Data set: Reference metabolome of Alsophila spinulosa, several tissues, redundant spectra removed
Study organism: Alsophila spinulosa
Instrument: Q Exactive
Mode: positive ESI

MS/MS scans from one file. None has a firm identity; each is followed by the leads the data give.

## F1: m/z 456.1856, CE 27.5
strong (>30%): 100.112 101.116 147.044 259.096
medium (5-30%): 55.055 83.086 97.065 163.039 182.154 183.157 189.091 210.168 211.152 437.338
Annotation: Fragments with one fitting formula: 100.112 C6H14N+, 97.065 C6H9O+, 83.086 C6H11+.

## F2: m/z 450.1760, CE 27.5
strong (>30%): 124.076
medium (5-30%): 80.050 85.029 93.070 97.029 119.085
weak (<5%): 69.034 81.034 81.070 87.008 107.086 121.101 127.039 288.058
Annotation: Ranked ion formulas (unconfirmed): C22H28NO9+ 0.79. Assuming C22H28NO9+: fragments: 127.039 C6H7O3+, 121.101 C9H13+, 119.085 C9H11+, 107.086 C8H11+, 97.029 C5H5O2+, 93.070 C7H9+, 87.008 C3H3O3+, 85.029 C4H5O2+, 81.034 C5H5O+, 69.034 C4H5O+.

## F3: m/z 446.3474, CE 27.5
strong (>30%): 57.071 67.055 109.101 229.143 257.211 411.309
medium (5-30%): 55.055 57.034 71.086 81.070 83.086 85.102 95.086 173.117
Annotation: Best ion formula, uncertain: C24H48NO6+.
Peaks:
  55.055: C4H7+
  57.034: C3H5O+
  57.071: C4H9+
  67.055: C5H7+
  71.086: C5H11+
  81.070: C6H9+
  83.086: C6H11+
  85.102: C6H13+
  95.086: C7H11+
  109.101: C8H13+
  173.117: C9H17O3+
  229.143: C12H21O4+
  257.211: C15H29O3+

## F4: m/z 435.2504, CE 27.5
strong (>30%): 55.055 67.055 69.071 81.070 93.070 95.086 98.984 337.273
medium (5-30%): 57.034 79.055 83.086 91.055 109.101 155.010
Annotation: A weak lead: LPA 18:2, C21H39O7P, [M+H]+.
Peaks:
  55.055: C4H7+
  57.034: C3H5O+
  67.055: C5H7+
  69.071: C5H9+
  79.055: C6H7+
  81.070: C6H9+
  83.086: C6H11+
  91.055: C7H7+
  93.070: C7H9+
  95.086: C7H11+
  98.984: H4O4P+
  109.101: C8H13+
  155.010: C3H8O5P+
  337.273: C21H37O3+

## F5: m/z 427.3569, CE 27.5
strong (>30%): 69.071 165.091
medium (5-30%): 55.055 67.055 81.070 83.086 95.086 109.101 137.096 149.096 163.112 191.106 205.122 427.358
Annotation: C29H47O2+; most likely C29H46O2 as [M+H]+. No structure assigned.
Peaks:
  55.055: C4H7+
  67.055: C5H7+
  69.071: C5H9+
  81.070: C6H9+
  83.086: C6H11+
  95.086: C7H11+
  109.101: C8H13+
  137.096: C9H13O+
  149.096: C10H13O+
  163.112: C11H15O+
  165.091: C10H13O2+
  191.106: C12H15O2+
  205.122: C13H17O2+
  427.358: C29H47O2+ (precursor)
Structure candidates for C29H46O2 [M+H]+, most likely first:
  CC(C)=CCCC(C)=CCCC(C)CCCC1(C)CCc2c(C)c(O)c(C)c(C)c2O1 0.49
  something else 0.51

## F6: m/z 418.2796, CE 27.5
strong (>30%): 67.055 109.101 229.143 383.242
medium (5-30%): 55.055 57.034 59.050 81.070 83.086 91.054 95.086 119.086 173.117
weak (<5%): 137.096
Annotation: Best ion formula, uncertain: C21H40NO7+.
Peaks:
  55.055: C4H7+
  57.034: C3H5O+
  59.050: C3H7O+
  67.055: C5H7+
  81.070: C6H9+
  83.086: C6H11+
  91.054: C7H7+
  95.086: C7H11+
  109.101: C8H13+
  119.086: C9H11+
  173.117: C9H17O3+
  229.143: C12H21O4+
  383.242: C21H35O6+

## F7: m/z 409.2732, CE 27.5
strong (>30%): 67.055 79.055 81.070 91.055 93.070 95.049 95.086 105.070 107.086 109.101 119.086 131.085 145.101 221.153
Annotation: C27H37O3+; most likely C27H36O3 as [M+H]+. No structure assigned.
Peaks:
  67.055: C5H7+
  79.055: C6H7+
  81.070: C6H9+
  91.055: C7H7+
  93.070: C7H9+
  95.049: C6H7O+
  95.086: C7H11+
  105.070: C8H9+
  107.086: C8H11+
  109.101: C8H13+
  119.086: C9H11+
  131.085: C10H11+
  145.101: C11H13+
  221.153: C14H21O2+
Structure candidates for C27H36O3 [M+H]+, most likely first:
  Apo-10'-violaxanthal, CC(C=CC=O)=CC=CC=C(C)C=CC=C(C)C=CC12OC1(C)CC(O)CC2(C)C 0.23
  CC(C=CC=O)=CC=CC=C(C)C=CC=C(C)C1C=C2C(C)(C)CC(O)CC2(C)O1 (in silico) 0.05
  CC(=O)CCCC(C)(C)C(=O)C=CC(C)=CC=CC(C)=CC=CC=C(C)C=CC=O 0.03
  something else 0.69

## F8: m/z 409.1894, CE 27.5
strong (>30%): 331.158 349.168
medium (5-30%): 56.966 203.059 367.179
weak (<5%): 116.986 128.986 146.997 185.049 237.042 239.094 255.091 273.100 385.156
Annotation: Precursor loses C2H2O to 367.179, C2H4O2 to 349.168.

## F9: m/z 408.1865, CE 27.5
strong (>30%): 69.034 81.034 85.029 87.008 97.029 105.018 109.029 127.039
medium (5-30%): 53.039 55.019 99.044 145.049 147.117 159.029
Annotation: C17H30NO10+; most likely C17H26O10 as [M+NH4]+. No structure assigned.
Peaks:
  53.039: C4H5+
  55.019: C3H3O+
  69.034: C4H5O+
  81.034: C5H5O+
  85.029: C4H5O2+
  87.008: C3H3O3+
  97.029: C5H5O2+
  99.044: C5H7O2+
  105.018: C3H5O4+
  109.029: C6H5O2+
  127.039: C6H7O3+
  145.049: C6H9O4+
  147.117: C11H15+
  159.029: C6H7O5+

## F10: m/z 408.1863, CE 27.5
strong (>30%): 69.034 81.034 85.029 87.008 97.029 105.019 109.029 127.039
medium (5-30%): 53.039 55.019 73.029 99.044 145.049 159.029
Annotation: C17H30NO10+; most likely C17H26O10 as [M+NH4]+. No structure assigned.
Peaks:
  53.039: C4H5+
  55.019: C3H3O+
  69.034: C4H5O+
  73.029: C3H5O2+
  81.034: C5H5O+
  85.029: C4H5O2+
  87.008: C3H3O3+
  97.029: C5H5O2+
  99.044: C5H7O2+
  105.019: C3H5O4+
  109.029: C6H5O2+
  127.039: C6H7O3+
  145.049: C6H9O4+
  159.029: C6H7O5+

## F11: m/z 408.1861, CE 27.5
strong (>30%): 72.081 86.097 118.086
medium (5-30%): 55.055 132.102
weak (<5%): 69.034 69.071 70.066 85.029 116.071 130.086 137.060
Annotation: Best ion formula, uncertain: C17H30NO10+.
Peaks:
  55.055: C4H7+
  72.081: C4H10N+
  86.097: C5H12N+
  118.086: C5H12NO2+
  132.102: C6H14NO2+

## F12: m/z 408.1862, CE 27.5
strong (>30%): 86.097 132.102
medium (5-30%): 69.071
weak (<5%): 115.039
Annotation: Best ion formula, uncertain: C17H30NO10+.
Peaks:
  69.071: C5H9+
  86.097: C5H12N+
  132.102: C6H14NO2+

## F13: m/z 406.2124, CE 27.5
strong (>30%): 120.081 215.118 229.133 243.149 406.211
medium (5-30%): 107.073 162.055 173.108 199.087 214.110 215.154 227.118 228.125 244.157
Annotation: C24H28N3O3+; most likely C24H27N3O3 as [M+H]+. No structure assigned.
Peaks:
  107.073: C7H9N+•
  120.081: C8H10N+
  162.055: C9H8NO2+
  173.108: C11H13N2+
  199.087: C12H11N2O+
  215.118: C13H15N2O+
  215.154: C14H19N2+
  227.118: C14H15N2O+
  228.125: C14H16N2O+•
  229.133: C14H17N2O+
  243.149: C15H19N2O+
  244.157: C15H20N2O+•
  406.211: C24H28N3O3+ (precursor)

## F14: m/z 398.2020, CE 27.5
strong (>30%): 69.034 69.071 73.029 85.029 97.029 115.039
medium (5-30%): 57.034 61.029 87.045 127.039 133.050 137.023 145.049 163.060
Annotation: Tentatively C=C(C)CCOC1OC(COC2OCC(O)C(O)C2O)C(O)C(O)C1O or a related isomer (C16H28O10, [M+NH4]+). Likely class: Fatty Acyls.
Peaks:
  57.034: C3H5O+
  61.029: C2H5O2+
  69.034: C4H5O+
  69.071: C5H9+
  73.029: C3H5O2+
  85.029: C4H5O2+
  87.045: C4H7O2+
  97.029: C5H5O2+
  115.039: C5H7O3+
  127.039: C6H7O3+
  133.050: C5H9O4+
  137.023: C7H5O3+
  145.049: C6H9O4+
  163.060: C6H11O5+

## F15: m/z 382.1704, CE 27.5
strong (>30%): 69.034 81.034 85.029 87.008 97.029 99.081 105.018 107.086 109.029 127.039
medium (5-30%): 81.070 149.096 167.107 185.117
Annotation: C15H28NO10+; most likely C15H24O10 as [M+NH4]+. No structure assigned.
Peaks:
  69.034: C4H5O+
  81.034: C5H5O+
  81.070: C6H9+
  85.029: C4H5O2+
  87.008: C3H3O3+
  97.029: C5H5O2+
  99.081: C6H11O+
  105.018: C3H5O4+
  107.086: C8H11+
  109.029: C6H5O2+
  127.039: C6H7O3+
  149.096: C10H13O+
  167.107: C10H15O2+
  185.117: C10H17O3+
Structure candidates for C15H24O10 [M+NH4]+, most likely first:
  CCCCCC(=O)OC1OC(COC(=O)CC(=O)O)C(O)C(O)C1O (in silico) 0.20
  something else 0.80
